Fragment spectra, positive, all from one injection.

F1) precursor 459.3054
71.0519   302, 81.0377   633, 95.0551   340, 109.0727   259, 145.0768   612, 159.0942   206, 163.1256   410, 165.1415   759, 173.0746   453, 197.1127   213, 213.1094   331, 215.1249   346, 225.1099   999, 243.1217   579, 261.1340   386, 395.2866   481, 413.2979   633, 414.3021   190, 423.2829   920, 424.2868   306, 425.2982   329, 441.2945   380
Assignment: Precursor loses H2O to 441.2945, 2 H2O to 423.2829, CH2O2 to 413.2979, CH2O2 + H2O to 395.2866. tR 4.4 min.

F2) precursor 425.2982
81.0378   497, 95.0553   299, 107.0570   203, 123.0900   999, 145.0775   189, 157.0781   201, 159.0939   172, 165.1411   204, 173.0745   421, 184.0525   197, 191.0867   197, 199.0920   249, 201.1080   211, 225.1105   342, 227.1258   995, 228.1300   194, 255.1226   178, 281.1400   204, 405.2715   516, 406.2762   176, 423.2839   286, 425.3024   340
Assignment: Unassigned. tR 4.4 min.

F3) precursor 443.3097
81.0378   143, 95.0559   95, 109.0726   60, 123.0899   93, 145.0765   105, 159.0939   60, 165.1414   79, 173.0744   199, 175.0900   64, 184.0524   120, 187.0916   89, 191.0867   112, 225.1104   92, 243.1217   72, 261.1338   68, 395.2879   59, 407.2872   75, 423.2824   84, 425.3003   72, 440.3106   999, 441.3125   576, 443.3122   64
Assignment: Fragments with one fitting formula: 145.0765 C9H9N2+. tR 4.4 min.

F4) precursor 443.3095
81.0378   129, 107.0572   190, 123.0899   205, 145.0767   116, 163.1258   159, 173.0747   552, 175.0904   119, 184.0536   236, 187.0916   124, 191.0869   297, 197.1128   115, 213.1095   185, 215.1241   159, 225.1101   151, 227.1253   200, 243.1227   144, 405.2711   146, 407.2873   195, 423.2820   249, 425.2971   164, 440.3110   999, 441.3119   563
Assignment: Precursor loses H2O to 425.2971, 2 H2O to 407.2873. tR 4.5 min.

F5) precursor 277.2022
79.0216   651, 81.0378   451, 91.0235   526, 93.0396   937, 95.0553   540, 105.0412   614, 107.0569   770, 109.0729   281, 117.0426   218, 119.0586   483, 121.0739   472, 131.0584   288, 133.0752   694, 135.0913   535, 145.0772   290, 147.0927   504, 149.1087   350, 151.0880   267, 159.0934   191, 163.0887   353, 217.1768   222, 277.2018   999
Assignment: Fragments with one fitting formula: 135.0913 C8H11N2+, 133.0752 C8H9N2+. tR 4.5 min.

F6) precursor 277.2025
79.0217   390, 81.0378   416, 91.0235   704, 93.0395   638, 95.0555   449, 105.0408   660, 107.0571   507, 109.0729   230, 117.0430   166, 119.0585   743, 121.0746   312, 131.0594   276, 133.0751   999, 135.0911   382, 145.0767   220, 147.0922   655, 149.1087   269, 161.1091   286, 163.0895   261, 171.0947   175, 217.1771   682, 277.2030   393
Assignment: Fragments with one fitting formula: 135.0911 C8H11N2+, 133.0751 C8H9N2+. tR 4.5 min.

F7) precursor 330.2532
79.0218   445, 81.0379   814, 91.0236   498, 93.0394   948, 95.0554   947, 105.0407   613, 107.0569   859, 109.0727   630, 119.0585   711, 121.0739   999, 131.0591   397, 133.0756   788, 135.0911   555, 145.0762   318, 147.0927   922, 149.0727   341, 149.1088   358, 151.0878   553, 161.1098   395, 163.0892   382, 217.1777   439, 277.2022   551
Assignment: Fragments with one fitting formula: 145.0762 C9H9N2+, 135.0911 C8H11N2+, 133.0756 C8H9N2+. tR 4.5 min.

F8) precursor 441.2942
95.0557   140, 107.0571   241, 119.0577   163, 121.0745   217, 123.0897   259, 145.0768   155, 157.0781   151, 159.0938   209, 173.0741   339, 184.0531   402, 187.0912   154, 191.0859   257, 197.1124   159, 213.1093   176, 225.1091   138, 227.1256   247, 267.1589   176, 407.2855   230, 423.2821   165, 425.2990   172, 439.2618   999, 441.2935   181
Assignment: Precursor loses H2O to 423.2821. tR 4.5 min.

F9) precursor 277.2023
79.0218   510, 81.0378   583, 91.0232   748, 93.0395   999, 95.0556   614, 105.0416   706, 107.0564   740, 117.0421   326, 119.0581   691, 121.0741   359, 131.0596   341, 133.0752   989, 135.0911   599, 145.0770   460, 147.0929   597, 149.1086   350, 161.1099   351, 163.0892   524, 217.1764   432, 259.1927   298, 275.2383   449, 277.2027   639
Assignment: Fragments with one fitting formula: 135.0911 C8H11N2+, 133.0752 C8H9N2+, 131.0596 C8H7N2+. tR 4.5 min.

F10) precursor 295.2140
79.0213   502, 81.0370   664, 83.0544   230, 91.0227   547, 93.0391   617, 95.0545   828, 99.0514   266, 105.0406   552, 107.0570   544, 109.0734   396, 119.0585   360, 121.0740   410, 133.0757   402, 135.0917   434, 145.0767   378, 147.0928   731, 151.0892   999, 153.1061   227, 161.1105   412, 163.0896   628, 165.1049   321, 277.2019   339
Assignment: Precursor loses H2O to 277.2019. Fragments with one fitting formula: 135.0917 C8H11N2+, 133.0757 C8H9N2+. tR 4.5 min.

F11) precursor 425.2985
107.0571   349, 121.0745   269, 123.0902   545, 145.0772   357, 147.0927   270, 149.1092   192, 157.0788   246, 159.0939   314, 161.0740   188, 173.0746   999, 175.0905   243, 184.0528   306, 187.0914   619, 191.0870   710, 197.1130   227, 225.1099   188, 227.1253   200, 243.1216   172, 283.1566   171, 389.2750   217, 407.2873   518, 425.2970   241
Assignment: Precursor loses H2O to 407.2873, 2 H2O to 389.2750. tR 4.6 min.

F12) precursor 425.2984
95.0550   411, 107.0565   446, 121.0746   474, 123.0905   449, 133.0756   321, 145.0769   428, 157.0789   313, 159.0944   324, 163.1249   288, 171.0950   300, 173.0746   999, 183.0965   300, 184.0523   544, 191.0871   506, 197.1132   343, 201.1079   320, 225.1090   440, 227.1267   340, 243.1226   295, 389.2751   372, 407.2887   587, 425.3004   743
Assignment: Precursor loses 2 H2O to 389.2751. Fragments with one fitting formula: 133.0756 C8H9N2+. tR 4.6 min.

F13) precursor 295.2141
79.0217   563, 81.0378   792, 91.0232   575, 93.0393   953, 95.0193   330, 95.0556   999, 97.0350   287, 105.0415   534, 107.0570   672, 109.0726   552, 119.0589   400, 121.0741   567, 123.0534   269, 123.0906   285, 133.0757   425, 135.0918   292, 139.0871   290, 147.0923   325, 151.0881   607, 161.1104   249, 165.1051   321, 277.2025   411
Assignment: Precursor loses H2O to 277.2025. Fragments with one fitting formula: 139.0871 C7H11N2O+, 135.0918 C8H11N2+, 133.0757 C8H9N2+. tR 4.6 min.

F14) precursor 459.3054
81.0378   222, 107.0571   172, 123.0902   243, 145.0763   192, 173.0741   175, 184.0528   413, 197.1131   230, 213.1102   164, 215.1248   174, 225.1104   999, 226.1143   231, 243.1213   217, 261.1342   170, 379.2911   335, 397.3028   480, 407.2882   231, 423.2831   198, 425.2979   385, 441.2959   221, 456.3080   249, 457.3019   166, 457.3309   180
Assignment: Precursor loses 2 H2O to 423.2831. Fragments with one fitting formula: 145.0763 C9H9N2+. tR 4.6 min.

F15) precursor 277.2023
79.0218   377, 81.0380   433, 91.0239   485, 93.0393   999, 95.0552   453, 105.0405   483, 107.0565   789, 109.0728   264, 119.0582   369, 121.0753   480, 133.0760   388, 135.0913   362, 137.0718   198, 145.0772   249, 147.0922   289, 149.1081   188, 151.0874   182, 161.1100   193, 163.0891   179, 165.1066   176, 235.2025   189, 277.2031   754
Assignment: Fragments with one fitting formula: 135.0913 C8H11N2+, 133.0760 C8H9N2+, 121.0753 C7H9N2+. tR 4.6 min.

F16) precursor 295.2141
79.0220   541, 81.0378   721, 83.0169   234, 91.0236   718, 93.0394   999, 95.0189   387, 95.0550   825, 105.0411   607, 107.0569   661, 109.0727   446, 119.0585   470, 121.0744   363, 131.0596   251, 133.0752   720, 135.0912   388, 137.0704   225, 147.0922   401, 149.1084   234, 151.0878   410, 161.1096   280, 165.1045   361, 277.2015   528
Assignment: Fragments with one fitting formula: 135.0912 C8H11N2+, 133.0752 C8H9N2+, 131.0596 C8H7N2+. tR 4.7 min.

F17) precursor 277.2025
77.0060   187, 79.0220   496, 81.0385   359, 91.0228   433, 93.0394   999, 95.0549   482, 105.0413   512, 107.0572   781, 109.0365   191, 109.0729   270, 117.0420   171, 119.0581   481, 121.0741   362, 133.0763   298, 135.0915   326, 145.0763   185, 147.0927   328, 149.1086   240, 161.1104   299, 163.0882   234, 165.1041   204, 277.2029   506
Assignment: Fragments with one fitting formula: 145.0763 C9H9N2+, 135.0915 C8H11N2+, 133.0763 C8H9N2+. tR 4.7 min.

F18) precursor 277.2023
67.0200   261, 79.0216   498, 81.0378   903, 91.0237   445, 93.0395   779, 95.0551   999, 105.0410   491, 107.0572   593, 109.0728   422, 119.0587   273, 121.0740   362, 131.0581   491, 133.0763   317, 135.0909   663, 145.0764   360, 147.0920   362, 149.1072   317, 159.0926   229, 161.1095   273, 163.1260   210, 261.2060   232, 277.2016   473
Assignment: Fragments with one fitting formula: 149.1072 C9H13N2+, 147.0920 C9H11N2+, 145.0764 C9H9N2+, 135.0909 C8H11N2+, 133.0763 C8H9N2+. tR 4.7 min.

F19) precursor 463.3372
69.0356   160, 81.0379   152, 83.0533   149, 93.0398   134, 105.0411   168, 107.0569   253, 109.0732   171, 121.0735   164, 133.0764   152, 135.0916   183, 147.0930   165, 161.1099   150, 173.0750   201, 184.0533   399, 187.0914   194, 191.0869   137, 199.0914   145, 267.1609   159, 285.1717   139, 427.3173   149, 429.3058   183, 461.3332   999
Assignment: Fragments with one fitting formula: 135.0916 C8H11N2+, 133.0764 C8H9N2+. tR 4.7 min.

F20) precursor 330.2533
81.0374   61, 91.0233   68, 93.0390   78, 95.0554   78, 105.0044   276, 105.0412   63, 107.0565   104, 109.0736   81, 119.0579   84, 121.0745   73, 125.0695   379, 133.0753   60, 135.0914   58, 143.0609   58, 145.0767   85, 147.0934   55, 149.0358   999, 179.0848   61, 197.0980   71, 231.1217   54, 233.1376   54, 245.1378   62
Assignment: Fragments with one fitting formula: 143.0609 C9H7N2+, 135.0914 C8H11N2+, 133.0753 C8H9N2+. tR 4.7 min.

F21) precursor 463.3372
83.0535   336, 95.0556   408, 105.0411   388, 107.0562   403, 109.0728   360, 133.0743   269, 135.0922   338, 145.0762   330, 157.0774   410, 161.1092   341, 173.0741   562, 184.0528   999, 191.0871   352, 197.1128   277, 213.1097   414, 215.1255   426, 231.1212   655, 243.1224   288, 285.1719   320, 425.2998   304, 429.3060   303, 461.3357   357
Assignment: Fragments with one fitting formula: 145.0762 C9H9N2+. tR 4.8 min.

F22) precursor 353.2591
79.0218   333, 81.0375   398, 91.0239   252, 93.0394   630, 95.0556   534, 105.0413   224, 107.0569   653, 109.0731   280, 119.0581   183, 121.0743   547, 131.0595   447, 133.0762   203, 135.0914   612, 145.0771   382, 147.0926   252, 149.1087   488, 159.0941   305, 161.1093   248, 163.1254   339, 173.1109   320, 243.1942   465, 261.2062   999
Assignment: Fragments with one fitting formula: 135.0914 C8H11N2+, 133.0762 C8H9N2+, 131.0595 C8H7N2+. tR 4.8 min.

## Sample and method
Source: Amanita protecta
Acquired on: impact HD
Study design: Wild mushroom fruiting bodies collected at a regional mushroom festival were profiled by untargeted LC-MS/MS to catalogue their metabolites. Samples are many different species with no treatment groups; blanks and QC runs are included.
This injection: setting: wild collected, mushroom festival, rural; extract: methanol; material: mushroom fruiting body tissue
Project: Mount Pisgah Mushrooms 2019 Samples
Tags: Mushrooms, Mount Pisgah
